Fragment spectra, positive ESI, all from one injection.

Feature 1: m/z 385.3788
major: 322.311 [C21H40NO+ loss of C2H9NO]	324.290	340.321 [C21H42NO2+ loss of C2H7N]	385.380 [C23H49N2O2+ (precursor)] | moderate: 207.102	323.314	339.309	341.324	367.369 [C23H47N2O+ loss of H2O] | minor: 76.075 [C3H10NO+]	325.293
Interpretation: Best ion formula, uncertain: C23H49N2O2+. RT = 3.8 min

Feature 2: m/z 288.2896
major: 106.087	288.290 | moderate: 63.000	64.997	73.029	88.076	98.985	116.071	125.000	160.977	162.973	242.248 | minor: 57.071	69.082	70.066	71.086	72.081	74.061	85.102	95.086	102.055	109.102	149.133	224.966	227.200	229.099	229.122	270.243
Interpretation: The ion is C17H38NO2+. RT = 3.8 min

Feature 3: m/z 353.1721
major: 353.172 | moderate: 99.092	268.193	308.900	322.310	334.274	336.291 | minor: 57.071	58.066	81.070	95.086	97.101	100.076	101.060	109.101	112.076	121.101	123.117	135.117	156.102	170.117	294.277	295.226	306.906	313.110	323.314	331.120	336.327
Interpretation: Low-mass fragments fit 135.117 C10H15+, 123.117 C9H15+, 121.101 C9H13+, 112.076 C6H10NO+, 109.101 C8H13+, 101.060 C5H9O2+, 100.076 C5H10NO+, 99.092 C5H11N2+, 97.101 C7H13+, 95.086 C7H11+, 81.070 C6H9+, 58.066 C3H8N+, 57.071 C4H9+. RT = 3.9 min

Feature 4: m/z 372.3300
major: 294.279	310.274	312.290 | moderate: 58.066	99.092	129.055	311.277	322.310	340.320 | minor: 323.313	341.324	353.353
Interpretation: Low-mass fragments fit 99.092 C5H11N2+, 58.066 C3H8N+. RT = 3.9 min

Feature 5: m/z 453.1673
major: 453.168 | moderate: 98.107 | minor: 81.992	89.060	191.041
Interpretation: Best ion formula, uncertain: C24H30KO6+. Another ion of the same compound would help confirm this. RT = 4.0 min

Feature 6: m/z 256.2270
major: 69.071 [C5H9+ loss of C10H21NO2]	81.071 [C6H9+ loss of C9H21NO2]	83.086 [C6H11+ loss of C9H19NO2]	95.086 [C7H11+ loss of C8H19NO2]	97.102 [C7H13+ loss of C8H17NO2]	107.086 [C8H11+ loss of C7H19NO2]	109.102 [C8H13+ loss of C7H17NO2]	111.117 [C8H15+ loss of C7H15NO2]	121.101 [C9H13+ loss of C6H17NO2]	123.117 [C9H15+ loss of C6H15NO2]	135.117 [C10H15+ loss of C5H15NO2]	199.112	203.180 [C15H23+ loss of 2 H2O + NH3]	237.128	240.097 | moderate: 57.071 [C4H9+ loss of C11H21NO2]	67.055 [C5H7+ loss of C10H23NO2]	93.071 [C7H9+ loss of C8H21NO2]	98.985	119.086 [C9H11+ loss of C6H19NO2]	125.096 [C8H13O+ loss of C7H17NO]	133.101 [C10H13+ loss of C5H17NO2]	135.081 [C9H11O+ loss of C6H19NO]	139.112 [C9H15O+ loss of C6H15NO]	147.117	149.133	161.133 [C12H17+ loss of C3H13NO2]	195.138
Interpretation: The ion is C15H30NO2+. RT = 4.1 min

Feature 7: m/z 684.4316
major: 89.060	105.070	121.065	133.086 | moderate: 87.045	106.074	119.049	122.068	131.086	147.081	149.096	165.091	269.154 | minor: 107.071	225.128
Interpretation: Formula candidates: C36H62NO11+ (91% of fragment height). If right, neutral C36H58O11, [M+NH4]+. If C36H62NO11+: fragments: 269.154 C18H21O2+, 165.091 C10H13O2+, 149.096 C10H13O+, 147.081 C10H11O+, 133.086 C6H13O3+, 131.086 C10H11+, 121.065 C8H9O+, 119.049 C8H7O+, 107.071 C4H11O3+, 105.070 C8H9+, 89.060 C4H9O2+, 87.045 C4H7O2+. RT = 4.1 min

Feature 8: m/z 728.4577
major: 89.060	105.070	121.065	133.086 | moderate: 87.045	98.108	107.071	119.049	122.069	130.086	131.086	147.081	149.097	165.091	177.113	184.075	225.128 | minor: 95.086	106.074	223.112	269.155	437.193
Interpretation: Formula candidates: C38H66NO12+ (90% of fragment height). If C38H66NO12+: fragment formulas: 269.155 C18H21O2+, 225.128 C16H17O+, 223.112 C16H15O+, 177.113 C8H17O4+, 165.091 C10H13O2+, 149.097 C10H13O+, 147.081 C10H11O+, 133.086 C6H13O3+, 131.086 C10H11+, 130.086 C6H12NO2+, 121.065 C8H9O+, 119.049 C8H7O+, 107.071 C4H11O3+, 105.070 C8H9+, 95.086 C7H11+, 89.060 C4H9O2+, 87.045 C4H7O2+. RT = 4.1 min

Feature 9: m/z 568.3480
major: 89.060 [C4H9O2+]	105.070 [C8H9+]	121.065 [C8H9O+]	133.086 [C6H13O3+] | moderate: 87.045 [C4H7O2+]	107.070 [C4H11O3+]	131.086 [C10H11+]	147.081 [C10H11O+]	149.096 [C10H13O+]	165.091 [C10H13O2+]	177.113 [C8H17O4+]	209.117 [C12H17O3+]	223.111	269.154 [C18H21O2+] | minor: 68.908	106.074	119.049 [C8H7O+]	122.068	130.087	131.070	225.128 [C16H17O+]
Interpretation: C30H50NO9+; most likely C30H46O9 as [M+NH4]+. No structure assigned. RT = 4.1 min.
Chance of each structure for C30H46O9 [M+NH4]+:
  CC(c1ccccc1)c1ccc(OCCOCCOCCOCCOCCOCCOCCOCCO)cc1 (in silico), p=10%
  not listed, p=90%

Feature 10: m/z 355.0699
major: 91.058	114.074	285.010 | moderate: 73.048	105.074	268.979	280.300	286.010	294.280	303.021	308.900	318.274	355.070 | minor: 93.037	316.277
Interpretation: Reads as siloxane background ion. RT = 4.1 min

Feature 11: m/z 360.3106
major: 115.076 [C6H11O2+]	135.117 [C10H15+]	294.279 [C19H36NO+ loss of CH6O3]	325.321 | moderate: 57.071 [C4H9+]	58.066	69.071 [C5H9+]	72.082	81.070 [C6H9+]	83.086 [C6H11+]	87.044 [C4H7O2+]	93.070 [C7H9+]	95.086 [C7H11+]	97.065 [C6H9O+]	98.105	107.086 [C8H11+]	109.102 [C8H13+]	116.107	121.101 [C9H13+]	123.117 [C9H15+]	129.019	149.132 [C11H17+]	153.127 [C10H17O+]	177.091	265.253 [C18H33O+ loss of C2H9NO3]	298.302	308.294	330.256
Interpretation: Best ion formula, uncertain: C20H42NO4+. RT = 4.2 min

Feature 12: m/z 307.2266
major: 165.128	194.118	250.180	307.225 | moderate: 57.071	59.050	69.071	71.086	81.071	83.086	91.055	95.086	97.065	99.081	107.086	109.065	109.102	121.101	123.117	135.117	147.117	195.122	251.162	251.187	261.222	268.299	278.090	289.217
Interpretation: Neutral losses: H2O to 289.217. Low-mass fragments fit 147.117 C11H15+, 135.117 C10H15+, 123.117 C9H15+, 121.101 C9H13+, 109.102 C8H13+, 109.065 C7H9O+, 107.086 C8H11+, 99.081 C6H11O+, 97.065 C6H9O+, 95.086 C7H11+, 91.055 C7H7+, 83.086 C6H11+, 81.071 C6H9+, 71.086 C5H11+, 69.071 C5H9+, 59.050 C3H7O+, 57.071 C4H9+. RT = 4.3 min

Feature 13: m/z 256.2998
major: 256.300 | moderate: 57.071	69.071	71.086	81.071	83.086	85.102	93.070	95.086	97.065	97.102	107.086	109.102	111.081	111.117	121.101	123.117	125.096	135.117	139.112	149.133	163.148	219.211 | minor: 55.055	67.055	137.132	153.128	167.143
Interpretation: Best ion formula, uncertain: C17H38N+. RT = 4.4 min

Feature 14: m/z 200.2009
major: 200.201 [C12H26NO+ (precursor)] | moderate: 88.076 [C4H10NO+ loss of C8H16]	102.092 [C5H12NO+ loss of C7H14] | minor: 57.071 [C4H9+ loss of C8H17NO]	71.086 [C5H11+ loss of C7H15NO]	74.061 [C3H8NO+ loss of C9H18]	74.097 [C4H12N+ loss of C8H14O]	83.086 [C6H11+ loss of C6H15NO]	100.076 [C5H10NO+ loss of C7H16]	116.107 [C6H14NO+ loss of C6H12]	130.123 [C7H16NO+ loss of C5H10]
Interpretation: [M+H]+ of C12H25NO; probably Dodecanamide, CCCCCCCCCCCC(N)=O or a near isomer. RT = 4.4 min.
Chance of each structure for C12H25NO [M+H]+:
  Dodecanamide, CCCCCCCCCCCC(N)=O, p=81%
  not listed, p=19%

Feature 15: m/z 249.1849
major: 150.068 [C9H10O2+•]	161.096 [C11H13O+ loss of C5H12O] | moderate: 160.125	162.100	176.120	193.123 [C12H17O2+ loss of C4H8]	249.185 [C16H25O2+ (precursor)] | minor: 79.055	133.101 [C10H13+ loss of C6H12O2]	225.043
Interpretation: C16H25O2+; most likely C16H24O2 as [M+H]+. No structure assigned. RT = 4.5 min

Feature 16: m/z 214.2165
major: 214.217 [C13H28NO+ (precursor)] | minor: 57.071 [C4H9+ loss of C9H19NO]	71.086 [C5H11+ loss of C8H17NO]	83.086 [C6H11+ loss of C7H17NO]	88.076 [C4H10NO+ loss of C9H18]	95.086 [C7H11+ loss of C6H17NO]	102.092 [C5H12NO+ loss of C8H16]	116.107 [C6H14NO+ loss of C7H14]	121.957	130.123 [C7H16NO+ loss of C6H12]	131.930	133.930	141.000	149.941	151.941	172.957
Interpretation: C13H28NO+; most likely C13H27NO as [M+H]+. No structure assigned. Likely class: Fatty Acyls. RT = 4.5 min.
Chance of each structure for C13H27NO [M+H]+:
  Tridecanamide, CCCCCCCCCCCCC(N)=O, p=29%
  N-methyldodecanamide, CCCCCCCCCCCC(=O)NC, p=8%
  not listed, p=63%

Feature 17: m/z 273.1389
major: 167.073 [C12H9N+•]	180.081 [C13H10N+ loss of C6H7N]	181.089 [C13H11N+•]	273.139 [C19H17N2+ (precursor)] | moderate: 106.066 [C7H8N+ loss of C12H9N]	107.074 [C7H9N+•]	166.065 [C12H8N+ loss of C7H9N]	168.077	182.093 | minor: 155.975	195.092	258.115
Interpretation: Best ion formula, uncertain: C19H17N2+. RT = 4.6 min.
Chance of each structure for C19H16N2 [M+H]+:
  N-methyl-N-phenylcarbazol-9-amine, CN(c1ccccc1)n1c2ccccc2c2ccccc21, p=44%
  not listed, p=56%

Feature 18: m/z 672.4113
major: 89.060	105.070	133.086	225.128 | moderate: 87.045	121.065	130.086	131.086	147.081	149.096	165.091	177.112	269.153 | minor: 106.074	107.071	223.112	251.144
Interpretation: Formula candidates: C38H58NO9+ (91% of fragment height). If C38H58NO9+: fragments: 225.128 C16H17O+, 165.091 C10H13O2+, 149.096 C10H13O+, 147.081 C10H11O+, 131.086 C10H11+, 130.086 C6H12NO2+, 121.065 C8H9O+, 105.070 C8H9+, 87.045 C4H7O2+. RT = 4.6 min

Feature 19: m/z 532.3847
major: 57.071 [C4H9+]	89.060	121.065 [C8H9O+]	133.086	165.091 [C10H13O2+]	233.190 [C16H25O+]	277.216 [C18H29O2+] | moderate: 73.029 [C3H5O2+]	87.045 [C4H7O2+]	147.081 [C10H11O+]	177.113	209.118 [C12H17O3+]	278.220 | minor: 98.106	107.071	130.086	134.090	149.096	234.193
Interpretation: Likely CC(C)(C)CC(C)(C)c1ccc(OCCOCCOCCOCCOCCOCCOCCO)cc1 (C28H50O8, [M+NH4]+). RT = 4.6 min.
Chance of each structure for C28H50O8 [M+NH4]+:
  CC(C)(C)CC(C)(C)c1ccc(OCCOCCOCCOCCOCCOCCOCCO)cc1, p=78%
  not listed, p=22%

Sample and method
Organism or sample type: Mus musculus
Instrument: Q Exactive Plus
Strain: Neuro-2a
Treatment: acetamiprid
Material: cells
Dataset: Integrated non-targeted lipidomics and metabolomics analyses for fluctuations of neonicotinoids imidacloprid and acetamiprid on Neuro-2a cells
